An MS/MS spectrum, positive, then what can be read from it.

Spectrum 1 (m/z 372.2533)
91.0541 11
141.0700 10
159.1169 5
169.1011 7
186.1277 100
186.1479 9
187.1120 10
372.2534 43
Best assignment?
Tentative composition C23H34NO3+. Retention 468 s.
Fragment ions: 372.2534 precursor; 187.1120 C13H15O+ (loss of C10H19NO2); 186.1277 C13H16N+ (loss of C10H18O3); 169.1011 C13H13+; 159.1169 C12H15+; 141.0700 C11H9+; 91.0541 C7H7+

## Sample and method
Source given for the study: environmental samples
Instrument: Q Exactive
Preparation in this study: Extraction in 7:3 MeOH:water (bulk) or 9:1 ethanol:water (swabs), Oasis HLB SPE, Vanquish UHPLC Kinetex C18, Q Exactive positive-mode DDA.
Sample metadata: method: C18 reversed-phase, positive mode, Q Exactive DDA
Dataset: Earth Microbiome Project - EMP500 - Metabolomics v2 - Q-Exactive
